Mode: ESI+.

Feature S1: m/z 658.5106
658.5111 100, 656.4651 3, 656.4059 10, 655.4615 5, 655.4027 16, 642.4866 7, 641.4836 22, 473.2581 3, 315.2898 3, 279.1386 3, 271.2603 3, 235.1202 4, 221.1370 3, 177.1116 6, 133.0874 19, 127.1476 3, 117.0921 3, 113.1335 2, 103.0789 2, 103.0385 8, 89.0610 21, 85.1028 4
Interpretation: Tentative composition C33H72NO11+. This scan alone may not settle the call. Retention 6.9 min.
Fragment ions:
89.0610 C4H9O2+
103.0385 C4H7O3+
113.1335 C8H17+
117.0921 C6H13O2+
133.0874 C6H13O3+
315.2898 C19H39O3+
641.4836 C33H69O11+ loss of NH3
658.5111 C33H72NO11+ precursor
Candidates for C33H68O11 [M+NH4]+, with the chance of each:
C13-Alcohol-10-ethoxylate, CCCCCCCCCCCCCOCCOCCOCCOCCOCCOCCOCCOCCOCCOCCO (0.10)
something else (0.90)

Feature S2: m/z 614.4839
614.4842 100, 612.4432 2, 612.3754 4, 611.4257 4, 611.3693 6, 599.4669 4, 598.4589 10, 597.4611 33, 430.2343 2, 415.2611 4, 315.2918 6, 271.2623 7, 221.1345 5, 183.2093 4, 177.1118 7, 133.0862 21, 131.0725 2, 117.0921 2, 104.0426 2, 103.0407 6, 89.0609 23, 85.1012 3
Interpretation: Tentative composition C31H68NO10+. This scan alone may not settle the call. Retention 6.9 min.
Fragment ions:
85.1012 C6H13+
89.0609 C4H9O2+
117.0921 C6H13O2+
133.0862 C6H13O3+
315.2918 C19H39O3+
597.4611 C31H65O10+ loss of NH3
614.4842 C31H68NO10+ precursor
Candidates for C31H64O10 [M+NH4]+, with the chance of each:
CCCCCCCCCCCCCOCCOCCOCCOCCOCCOCCOCCOCCOCCO (0.13)
CC(C)CCCCCCCCCCOCCOCCOCCOCCOCCOCCOCCOCCOCCO (0.05)
something else (0.82)

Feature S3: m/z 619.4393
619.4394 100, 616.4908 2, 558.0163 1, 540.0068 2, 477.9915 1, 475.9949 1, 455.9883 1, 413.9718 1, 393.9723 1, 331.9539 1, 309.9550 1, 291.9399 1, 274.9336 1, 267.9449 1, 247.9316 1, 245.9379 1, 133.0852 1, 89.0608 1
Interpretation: Composition C31H64NaO10+; not identified further. This ion alone may not settle the call. Retention 6.9 min.

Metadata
Species: Homo sapiens
MS platform: maXis
Study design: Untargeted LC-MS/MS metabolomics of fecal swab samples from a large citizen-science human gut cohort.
Clinical group: unhealthy (not otherwise specified)
Extract: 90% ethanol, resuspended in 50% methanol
Material: feces
Data set: AmericanGut3K dataset
